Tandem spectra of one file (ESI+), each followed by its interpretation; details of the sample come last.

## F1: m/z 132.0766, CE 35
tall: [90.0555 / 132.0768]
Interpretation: Likely Creatine, CN(CC(=O)O)C(=N)N (C4H9N3O2, [M+H]+). RT 441 s.
Assigned peaks: m/z 90.0555 C3H8NO2+ (loss of CH2N2) | m/z 132.0768 precursor
Structure candidates for C4H9N3O2 [M+H]+, most likely first: Creatine, CN(CC(=O)O)C(=N)N, p=0.85 | other, p=0.15

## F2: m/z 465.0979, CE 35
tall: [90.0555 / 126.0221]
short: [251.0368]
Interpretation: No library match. Candidate ion formulas, none certain: C13H23N4NaO11P+ 0.21. Fragments with one fitting formula: 90.0555 C3H8NO2+. RT 444 s.

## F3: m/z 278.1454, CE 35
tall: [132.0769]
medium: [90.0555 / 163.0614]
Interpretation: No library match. No formula scored well. RT 447 s.

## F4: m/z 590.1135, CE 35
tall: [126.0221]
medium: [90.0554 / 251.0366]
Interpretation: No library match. Candidate ion formulas, none certain: C18H30N3O15P2+ 0.74. If right, neutral C18H29N3O15P2, [M+H]+. Fragments with one fitting formula: 90.0554 C3H8NO2+. RT 447 s.

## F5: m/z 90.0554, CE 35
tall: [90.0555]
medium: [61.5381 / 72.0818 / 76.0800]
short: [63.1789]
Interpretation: The ion is C3H8NO2+. A better scan would help confirm this. RT 450 s.

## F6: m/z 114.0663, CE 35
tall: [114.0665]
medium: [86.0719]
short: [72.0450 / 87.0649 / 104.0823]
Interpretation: Likely Creatinine, CN1CC(=O)NC1=N (C4H7N3O, [M+H]+). RT 453 s.
Assigned peaks: m/z 72.0450 C3H6NO+ (loss of CH2N2) | m/z 86.0719 C3H8N3+ (loss of CO) | m/z 114.0665 precursor
Structure candidates, most likely first: Creatinine, CN1CC(=O)NC1=N as [M+H]+, p=0.71 | Creatine, CN(CC(=O)O)C(=N)N as [M+H-H2O]+, p=0.05 | other, p=0.24

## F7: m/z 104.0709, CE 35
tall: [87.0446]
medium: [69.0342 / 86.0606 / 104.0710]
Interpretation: Likely gamma-Aminobutyric acid, NCCCC(=O)O (C4H9NO2, [M+H]+). RT 456 s.
Assigned peaks: m/z 69.0342 C4H5O+ (loss of H2O + NH3) | m/z 86.0606 C4H8NO+ (loss of H2O) | m/z 87.0446 C4H7O2+ (loss of NH3) | m/z 104.0710 precursor
Structure candidates for C4H9NO2 [M+H]+, most likely first: gamma-Aminobutyric acid, NCCCC(=O)O, p=0.75 | other, p=0.25

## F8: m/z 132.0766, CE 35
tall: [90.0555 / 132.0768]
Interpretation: Likely Creatine, CN(CC(=O)O)C(=N)N (C4H9N3O2, [M+H]+). Likely class: Carboxylic acids and derivatives. RT 465 s.
Assigned peaks: m/z 90.0555 C3H8NO2+ (loss of CH2N2) | m/z 132.0768 precursor
Structure candidates for C4H9N3O2 [M+H]+, most likely first: Creatine, CN(CC(=O)O)C(=N)N, p=0.85 | other, p=0.15

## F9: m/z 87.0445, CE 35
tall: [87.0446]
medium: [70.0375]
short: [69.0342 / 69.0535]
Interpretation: Best ion formula, uncertain: C4H7O2+. This ion alone may not settle the call. RT 468 s.

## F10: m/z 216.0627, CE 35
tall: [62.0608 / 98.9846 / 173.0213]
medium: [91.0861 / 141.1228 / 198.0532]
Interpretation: Likely glycerol-3-phosphoethanolamine, NCCOP(=O)(O)OCC(O)CO (C5H14NO6P, [M+H]+). Likely class: Glycerophospholipids. RT 468 s.
Assigned peaks: m/z 62.0608 C2H8NO+ | m/z 98.9846 H4O4P+ | m/z 173.0213 C3H10O6P+ (loss of C2H5N) | m/z 198.0532 C5H13NO5P+ (loss of H2O)
Structure candidates for C5H14NO6P [M+H]+, most likely first: glycerol-3-phosphoethanolamine, NCCOP(=O)(O)OCC(O)CO, p=0.87 | other, p=0.13

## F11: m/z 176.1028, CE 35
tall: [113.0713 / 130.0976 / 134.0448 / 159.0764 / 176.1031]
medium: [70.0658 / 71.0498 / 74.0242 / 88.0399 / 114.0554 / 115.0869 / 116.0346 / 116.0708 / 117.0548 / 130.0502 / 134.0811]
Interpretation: Likely formula C6H13N3O3 ([M+H]+, ion C6H14N3O3+). A better scan would help confirm this. RT 471 s.
Assigned peaks: m/z 70.0658 C4H8N+ | m/z 71.0498 C4H7O+ | m/z 74.0242 C2H4NO2+ | m/z 88.0399 C3H6NO2+ (loss of C3H8N2O) | m/z 113.0713 C5H9N2O+ (loss of CH5NO2) | m/z 114.0554 C5H8NO2+ (loss of CH6N2O) | m/z 115.0869 C5H11N2O+ (loss of CH3NO2) | m/z 116.0346 C4H6NO3+ (loss of C2H8N2) | m/z 116.0708 C5H10NO2+ (loss of CH4N2O) | m/z 117.0548 C5H9O3+ (loss of CH5N3) | m/z 130.0502 C5H8NO3+ (loss of CH6N2) | m/z 130.0976 C5H12N3O+ (loss of CH2O2) | m/z 134.0811 C5H12NO3+ (loss of CH2N2) | m/z 159.0764 C6H11N2O3+ (loss of NH3) | m/z 176.1031 precursor
Structure candidates for C6H13N3O3 [M+H]+, most likely first: 5-Guanidino-2-hydroxypentanoic acid, N=C(N)NCCCC(O)C(=O)O, p=0.48 | other, p=0.52

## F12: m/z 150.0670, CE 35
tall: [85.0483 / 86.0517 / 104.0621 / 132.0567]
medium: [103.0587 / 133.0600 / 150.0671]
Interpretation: The ion is C5H10NO4+. What was isolated is the M+2 isotope of that ion. RT 471 s.

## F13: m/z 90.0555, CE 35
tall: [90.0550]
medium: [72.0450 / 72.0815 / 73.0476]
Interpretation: The ion is C3H8NO2+. RT 473 s.

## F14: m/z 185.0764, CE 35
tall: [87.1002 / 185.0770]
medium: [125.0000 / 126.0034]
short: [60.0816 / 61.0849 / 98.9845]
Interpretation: The ion is C5H15NO4P+. What was isolated is the M+1 isotope of that ion. RT 474 s.

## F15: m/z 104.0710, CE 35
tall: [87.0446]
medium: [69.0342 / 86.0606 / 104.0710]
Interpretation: Likely gamma-Aminobutyric acid, NCCCC(=O)O (C4H9NO2, [M+H]+). RT 479 s.
Assigned peaks: m/z 69.0342 C4H5O+ (loss of H2O + NH3) | m/z 86.0606 C4H8NO+ (loss of H2O) | m/z 87.0446 C4H7O2+ (loss of NH3) | m/z 104.0710 precursor
Structure candidates for C4H9NO2 [M+H]+, most likely first: gamma-Aminobutyric acid, NCCCC(=O)O, p=0.75 | other, p=0.25

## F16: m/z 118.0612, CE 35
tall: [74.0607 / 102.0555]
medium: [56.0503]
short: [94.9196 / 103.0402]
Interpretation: Likely formula C3H7N3O2 ([M+H]+, ion C3H8N3O2+). RT 486 s.

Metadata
Species: Mus musculus
Mass spectrometer: Thermo Q Exactive Orbitrap
Preparation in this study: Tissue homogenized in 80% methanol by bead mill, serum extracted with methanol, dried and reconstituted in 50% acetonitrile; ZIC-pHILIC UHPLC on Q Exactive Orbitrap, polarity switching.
Sample metadata: health: diabetic pregnancy (hyperglycemic); time: embryonic day 18; material: fetal brain; genotype: Akita diabetic dam; treatment: 13C-glucose infusion of dam for 3 hours
Data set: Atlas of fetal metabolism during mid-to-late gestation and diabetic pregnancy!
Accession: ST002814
